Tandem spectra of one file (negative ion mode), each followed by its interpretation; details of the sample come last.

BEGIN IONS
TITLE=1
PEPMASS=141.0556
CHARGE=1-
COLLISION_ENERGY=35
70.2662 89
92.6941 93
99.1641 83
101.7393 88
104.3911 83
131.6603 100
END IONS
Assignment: Ion formula probably C7H9O3-. This scan alone may not settle the call. Much of the strong signal is not assigned to this ion. tR 5.0 min.

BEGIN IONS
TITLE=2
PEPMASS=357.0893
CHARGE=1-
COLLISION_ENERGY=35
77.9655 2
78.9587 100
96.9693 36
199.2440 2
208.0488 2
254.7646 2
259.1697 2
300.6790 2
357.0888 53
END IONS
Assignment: [M-H]- of C11H23N2O7PS; best candidate, uncertain: Phosphopantetheine, CC(C)(COP(=O)(O)O)C(O)C(=O)NCCC(=O)NCCS. tR 4.9 min.
Possible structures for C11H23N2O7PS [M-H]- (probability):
  0.55 Phosphopantetheine, CC(C)(COP(=O)(O)O)C(O)C(=O)NCCC(=O)NCCS
  0.04 CC(C)(CO)C(OP(=O)(O)O)C(=O)NCCC(=O)NCCS
  0.41 none of these
Peak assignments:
  78.9587: O3P-
  96.9693: H2O4P-
  357.0888: C11H22N2O7PS- (precursor)

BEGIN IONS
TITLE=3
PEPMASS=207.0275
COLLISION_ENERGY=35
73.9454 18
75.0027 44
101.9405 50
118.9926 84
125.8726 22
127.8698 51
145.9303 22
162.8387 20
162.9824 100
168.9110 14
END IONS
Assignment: Ion formula C8H8NaO5-; adduct and structure open. This ion alone may not settle the call. Much of the strong signal is not assigned to this ion. The spectrum may be mixed. tR 5.0 min.

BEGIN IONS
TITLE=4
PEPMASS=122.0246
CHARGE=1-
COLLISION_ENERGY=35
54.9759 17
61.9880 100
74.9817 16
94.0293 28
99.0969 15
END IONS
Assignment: Ion formula C6H4NO2-; adduct and structure open. This scan alone may not settle the call. Much of the strong signal is not assigned to this ion. tR 5.0 min.

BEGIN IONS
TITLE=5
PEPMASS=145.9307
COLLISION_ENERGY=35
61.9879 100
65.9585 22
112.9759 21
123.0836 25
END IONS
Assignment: Reads as inorganic or metal-containing ion. tR 4.9 min.

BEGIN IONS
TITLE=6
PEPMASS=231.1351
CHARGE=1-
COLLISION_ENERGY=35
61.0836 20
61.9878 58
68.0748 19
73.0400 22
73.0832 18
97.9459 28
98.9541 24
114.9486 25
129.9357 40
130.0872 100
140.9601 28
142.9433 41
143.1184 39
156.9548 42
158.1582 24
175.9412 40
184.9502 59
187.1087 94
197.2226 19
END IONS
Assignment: Ion formula C10H19N2O4-; adduct and structure open. Much of the strong signal is not assigned to this ion. tR 5.0 min.

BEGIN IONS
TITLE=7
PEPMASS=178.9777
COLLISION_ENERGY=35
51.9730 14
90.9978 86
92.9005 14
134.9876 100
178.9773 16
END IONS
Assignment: Reads as inorganic or metal-containing ion. tR 5.1 min.

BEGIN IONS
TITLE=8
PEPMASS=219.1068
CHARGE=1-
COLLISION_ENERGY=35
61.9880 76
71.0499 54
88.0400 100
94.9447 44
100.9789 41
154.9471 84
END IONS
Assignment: Ion formula probably C9H16NO5-. What was isolated is the M+1 isotope of that ion. The spectrum may be mixed. tR 5.0 min.

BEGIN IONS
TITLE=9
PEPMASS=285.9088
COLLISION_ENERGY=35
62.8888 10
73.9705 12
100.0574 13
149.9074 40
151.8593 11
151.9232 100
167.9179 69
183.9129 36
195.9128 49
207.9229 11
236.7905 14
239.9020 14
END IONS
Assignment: Reads as inorganic or metal-containing ion. tR 5.1 min.

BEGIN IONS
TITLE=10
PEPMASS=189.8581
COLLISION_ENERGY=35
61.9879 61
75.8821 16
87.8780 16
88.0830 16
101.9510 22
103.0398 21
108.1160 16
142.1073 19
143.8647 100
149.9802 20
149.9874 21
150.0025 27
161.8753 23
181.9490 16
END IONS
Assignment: Reads as inorganic or metal-containing ion. This scan alone may not settle the call. tR 4.9 min.

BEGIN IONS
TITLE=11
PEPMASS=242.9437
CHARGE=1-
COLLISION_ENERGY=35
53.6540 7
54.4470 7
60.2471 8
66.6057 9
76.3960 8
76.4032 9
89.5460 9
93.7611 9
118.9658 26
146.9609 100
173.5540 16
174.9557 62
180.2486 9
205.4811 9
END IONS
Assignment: Reads as inorganic or metal-containing ion. This scan alone may not settle the call. tR 5.0 min.

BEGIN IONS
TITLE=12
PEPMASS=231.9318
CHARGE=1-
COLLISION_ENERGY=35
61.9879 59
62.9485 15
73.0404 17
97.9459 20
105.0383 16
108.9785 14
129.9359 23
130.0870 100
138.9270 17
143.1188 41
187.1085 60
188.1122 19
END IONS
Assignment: Reads as inorganic or metal-containing ion. This scan alone may not settle the call. tR 4.9 min.

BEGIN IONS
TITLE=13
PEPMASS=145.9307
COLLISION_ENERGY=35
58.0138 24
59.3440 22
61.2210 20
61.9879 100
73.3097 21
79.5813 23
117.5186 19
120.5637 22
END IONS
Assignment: Reads as inorganic or metal-containing ion. This scan alone may not settle the call. tR 5.1 min.

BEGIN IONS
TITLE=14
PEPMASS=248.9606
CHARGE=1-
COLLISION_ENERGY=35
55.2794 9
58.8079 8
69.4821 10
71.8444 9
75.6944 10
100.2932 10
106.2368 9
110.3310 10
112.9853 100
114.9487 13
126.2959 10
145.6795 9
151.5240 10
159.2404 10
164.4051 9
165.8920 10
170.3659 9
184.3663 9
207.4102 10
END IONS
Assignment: Reads as inorganic or metal-containing ion. This scan alone may not settle the call. tR 4.8 min.

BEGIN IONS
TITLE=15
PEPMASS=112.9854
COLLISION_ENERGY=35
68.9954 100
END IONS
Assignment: Likely Trifluoroacetic acid, O=C(O)C(F)(F)F (C2HF3O2, [M-H]-). Class: Carboxylic acids and derivatives. This scan alone may not settle the call. tR 4.9 min.
Possible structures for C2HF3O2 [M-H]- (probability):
  0.76 Trifluoroacetic acid, O=C(O)C(F)(F)F
  0.24 none of these
Peak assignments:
  68.9954: CF3- (loss of CO2)

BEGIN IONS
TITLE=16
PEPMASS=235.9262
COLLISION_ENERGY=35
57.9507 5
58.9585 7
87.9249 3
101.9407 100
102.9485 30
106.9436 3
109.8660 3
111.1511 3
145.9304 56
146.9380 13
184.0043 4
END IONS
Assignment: Reads as inorganic or metal-containing ion. tR 5.1 min.

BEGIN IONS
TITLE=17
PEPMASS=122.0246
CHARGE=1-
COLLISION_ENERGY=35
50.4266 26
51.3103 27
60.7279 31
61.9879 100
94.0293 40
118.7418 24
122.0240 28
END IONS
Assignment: Ion formula probably C6H4NO2-. Much of the strong signal is not assigned to this ion. tR 4.9 min.

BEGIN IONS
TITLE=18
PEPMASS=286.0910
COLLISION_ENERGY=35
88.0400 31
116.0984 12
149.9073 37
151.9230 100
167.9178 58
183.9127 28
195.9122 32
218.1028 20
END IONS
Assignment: Ion formula C10H17NNaO7-; adduct and structure open. This ion alone may not settle the call. Much of the strong signal is not assigned to this ion. The spectrum may be mixed. tR 5.0 min.

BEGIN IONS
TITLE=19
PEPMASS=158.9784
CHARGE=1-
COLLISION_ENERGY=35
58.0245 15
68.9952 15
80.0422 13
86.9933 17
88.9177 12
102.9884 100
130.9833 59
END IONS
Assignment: Likely magnesium adduct ion: MgC3H3O6-. This scan alone may not settle the call. tR 4.9 min.

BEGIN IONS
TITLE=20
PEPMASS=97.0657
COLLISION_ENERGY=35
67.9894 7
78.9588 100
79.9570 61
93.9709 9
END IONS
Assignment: Ion formula probably C6H9O-. Possibly formed in the source. Much of the strong signal is not assigned to this ion. The spectrum may be mixed. tR 5.0 min.

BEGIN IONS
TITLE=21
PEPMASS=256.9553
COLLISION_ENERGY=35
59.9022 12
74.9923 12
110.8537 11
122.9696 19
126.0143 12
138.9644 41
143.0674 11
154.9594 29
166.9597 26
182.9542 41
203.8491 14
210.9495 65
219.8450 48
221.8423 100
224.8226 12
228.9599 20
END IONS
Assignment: Reads as inorganic or metal-containing ion. tR 5.0 min.

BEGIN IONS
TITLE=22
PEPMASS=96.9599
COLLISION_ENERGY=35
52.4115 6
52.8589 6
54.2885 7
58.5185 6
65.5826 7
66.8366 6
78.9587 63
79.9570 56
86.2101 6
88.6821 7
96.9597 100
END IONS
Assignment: Reads as inorganic or metal-containing ion. This scan alone may not settle the call. The spectrum may be mixed. tR 5.0 min.

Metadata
Sample origin: Vibrio cholerae
Mass spectrometer: Thermo Fusion Orbitrap
Material: bacterial cells
Method: rp neg
Strain: N16961 background
Sample: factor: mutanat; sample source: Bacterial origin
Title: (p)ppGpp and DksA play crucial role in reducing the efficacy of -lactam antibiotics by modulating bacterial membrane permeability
